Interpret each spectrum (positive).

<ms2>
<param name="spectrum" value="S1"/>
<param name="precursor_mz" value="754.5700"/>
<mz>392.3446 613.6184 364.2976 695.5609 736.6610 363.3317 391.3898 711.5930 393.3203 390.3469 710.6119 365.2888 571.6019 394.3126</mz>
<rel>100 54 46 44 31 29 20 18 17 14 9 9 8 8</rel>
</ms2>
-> Best ion formula, uncertain: C43H81NO7P+. A better scan would help confirm this. Eluted at 59.9 min.
Fragment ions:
m/z 364.2976 C19H43NO3P+
m/z 613.6184 C42H79NO+•
m/z 695.5609 C41H78NO5P+•

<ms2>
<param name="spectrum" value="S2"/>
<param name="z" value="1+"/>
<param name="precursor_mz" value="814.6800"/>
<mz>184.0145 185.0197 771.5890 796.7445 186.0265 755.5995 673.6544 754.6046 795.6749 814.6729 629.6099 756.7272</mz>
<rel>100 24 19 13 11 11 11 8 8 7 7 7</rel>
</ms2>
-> Best ion formula, uncertain: C46H93N3O6P+. This ion alone may not settle the call. Eluted at 59.2 min.

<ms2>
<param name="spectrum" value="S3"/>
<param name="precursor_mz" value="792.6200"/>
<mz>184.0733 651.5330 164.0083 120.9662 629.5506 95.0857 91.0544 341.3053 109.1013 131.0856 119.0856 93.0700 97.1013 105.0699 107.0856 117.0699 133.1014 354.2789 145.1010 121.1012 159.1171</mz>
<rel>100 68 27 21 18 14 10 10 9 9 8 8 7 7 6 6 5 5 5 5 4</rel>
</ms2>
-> Small ions: 133.1014 C10H13+, 131.0856 C10H11+, 119.0856 C9H11+, 117.0699 C9H9+, 109.1013 C8H13+, 107.0856 C8H11+, 105.0699 C8H9+, 97.1013 C7H13+, 95.0857 C7H11+, 93.0700 C7H9+, 91.0544 C7H7+. Eluted at 57.2 min.

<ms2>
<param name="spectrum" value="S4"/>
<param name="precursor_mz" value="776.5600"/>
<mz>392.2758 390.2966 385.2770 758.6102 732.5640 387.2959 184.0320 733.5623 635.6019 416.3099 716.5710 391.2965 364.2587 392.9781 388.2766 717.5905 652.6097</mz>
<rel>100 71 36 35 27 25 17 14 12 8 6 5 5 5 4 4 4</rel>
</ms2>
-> Ion formula C45H79NO7P+; adduct and structure open. A better scan would help confirm this. Eluted at 56.5 min.

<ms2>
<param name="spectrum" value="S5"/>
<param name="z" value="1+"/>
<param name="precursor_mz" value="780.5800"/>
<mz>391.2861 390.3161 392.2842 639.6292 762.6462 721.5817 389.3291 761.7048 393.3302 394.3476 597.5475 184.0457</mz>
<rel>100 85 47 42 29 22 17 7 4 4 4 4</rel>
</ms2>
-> Best ion formula, uncertain: C45H81NO7P+. The selected precursor is its M+2 isotope peak. Eluted at 57.0 min.

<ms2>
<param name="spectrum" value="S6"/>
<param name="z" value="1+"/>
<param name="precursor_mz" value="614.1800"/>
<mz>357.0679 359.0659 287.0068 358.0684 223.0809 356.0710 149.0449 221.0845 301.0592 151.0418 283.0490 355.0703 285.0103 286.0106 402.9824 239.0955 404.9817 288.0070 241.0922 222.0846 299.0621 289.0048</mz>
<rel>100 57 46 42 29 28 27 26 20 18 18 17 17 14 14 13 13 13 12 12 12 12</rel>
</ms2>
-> Candidate ion formulas, none certain: C29H32N3O10S+ (score 0.12, explains 93%). Eluted at 57.4 min.

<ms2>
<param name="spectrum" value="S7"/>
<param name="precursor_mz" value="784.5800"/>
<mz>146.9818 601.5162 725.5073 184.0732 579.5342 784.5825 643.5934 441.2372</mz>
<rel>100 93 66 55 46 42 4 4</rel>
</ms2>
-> Best ion formula, uncertain: C42H84NNaO8P+. Class: Glycerophospholipids. Eluted at 60.1 min.
Fragment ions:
m/z 146.9818 C2H5NaO4P+
m/z 441.2372 C21H39NaO6P+
m/z 725.5073 C39H75NaO8P+ loss of C3H9N
m/z 784.5825 C42H84NNaO8P+ (precursor)

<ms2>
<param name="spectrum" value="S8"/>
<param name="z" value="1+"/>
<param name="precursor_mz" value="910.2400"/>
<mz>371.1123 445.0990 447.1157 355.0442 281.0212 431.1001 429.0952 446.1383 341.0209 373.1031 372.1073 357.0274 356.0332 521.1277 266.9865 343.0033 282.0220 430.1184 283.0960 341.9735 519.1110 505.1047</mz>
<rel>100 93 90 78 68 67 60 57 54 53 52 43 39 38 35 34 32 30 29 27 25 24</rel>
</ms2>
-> Likely siloxane background ion. A better scan would help confirm this. Eluted at 58.1 min.

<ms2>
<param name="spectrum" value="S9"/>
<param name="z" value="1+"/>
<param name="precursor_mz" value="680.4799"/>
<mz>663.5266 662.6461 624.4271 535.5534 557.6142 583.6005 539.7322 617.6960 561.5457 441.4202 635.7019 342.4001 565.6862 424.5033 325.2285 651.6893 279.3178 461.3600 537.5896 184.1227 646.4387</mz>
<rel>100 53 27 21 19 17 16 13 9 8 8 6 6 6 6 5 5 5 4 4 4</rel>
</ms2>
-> Best ion formula, uncertain: C42H67NO4P+. This ion alone may not settle the call. Some main peaks are unassigned, so the spectrum may be mixed. Eluted at 57.4 min.

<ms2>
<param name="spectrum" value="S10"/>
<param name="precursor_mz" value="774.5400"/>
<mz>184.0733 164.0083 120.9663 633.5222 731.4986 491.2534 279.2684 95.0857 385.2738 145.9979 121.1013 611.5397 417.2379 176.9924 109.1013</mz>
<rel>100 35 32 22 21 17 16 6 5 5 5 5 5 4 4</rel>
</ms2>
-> Neutral losses: C2H8NO4P to 633.5222. Small ions: 121.1013 C9H13+, 95.0857 C7H11+. Eluted at 56.6 min.

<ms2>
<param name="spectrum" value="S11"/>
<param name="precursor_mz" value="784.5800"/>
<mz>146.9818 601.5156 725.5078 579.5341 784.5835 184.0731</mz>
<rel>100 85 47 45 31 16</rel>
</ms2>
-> Best ion formula, uncertain: C42H84NNaO8P+. Eluted at 59.1 min.
Fragment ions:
m/z 146.9818 C2H5NaO4P+
m/z 601.5156 C37H70NaO4+ loss of C5H14NO4P
m/z 725.5078 C39H75NaO8P+ loss of C3H9N
m/z 784.5835 C42H84NNaO8P+ (precursor)

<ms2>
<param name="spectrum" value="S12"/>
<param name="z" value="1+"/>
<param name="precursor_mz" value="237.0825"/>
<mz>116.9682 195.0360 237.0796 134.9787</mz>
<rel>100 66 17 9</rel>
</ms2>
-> Likely calcium adduct ion: CaC8H21O3S+. Eluted at 59.0 min.

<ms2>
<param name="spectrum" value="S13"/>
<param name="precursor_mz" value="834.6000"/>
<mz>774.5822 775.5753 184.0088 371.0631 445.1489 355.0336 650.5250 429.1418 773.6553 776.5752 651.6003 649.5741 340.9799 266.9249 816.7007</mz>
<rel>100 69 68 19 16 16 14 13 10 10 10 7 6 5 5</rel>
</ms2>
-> A weak lead: PC 40:6, C48H84NO8P, [M+H]+. Eluted at 56.7 min.

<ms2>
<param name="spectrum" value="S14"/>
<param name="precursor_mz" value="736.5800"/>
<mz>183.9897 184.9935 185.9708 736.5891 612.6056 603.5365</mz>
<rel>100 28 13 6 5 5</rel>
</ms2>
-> Best ion formula, uncertain: C40H83NO8P+. A better scan would help confirm this. Some main peaks are unassigned, so the spectrum may be mixed. Eluted at 60.1 min.

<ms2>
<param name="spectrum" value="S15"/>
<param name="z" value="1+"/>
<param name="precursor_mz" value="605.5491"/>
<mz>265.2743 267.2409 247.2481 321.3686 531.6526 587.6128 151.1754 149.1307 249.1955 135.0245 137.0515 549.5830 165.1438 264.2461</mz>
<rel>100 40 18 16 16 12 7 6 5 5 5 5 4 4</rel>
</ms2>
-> Best ion formula, uncertain: C39H73O4+. Eluted at 58.3 min.

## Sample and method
Species: Mus musculus
Mass spectrometer: LTQ Orbitrap Velos
This injection: material: lung; time: 4 days; method: lipidomics LC-MS/MS positive mode, LTQ Orbitrap Velos
Project: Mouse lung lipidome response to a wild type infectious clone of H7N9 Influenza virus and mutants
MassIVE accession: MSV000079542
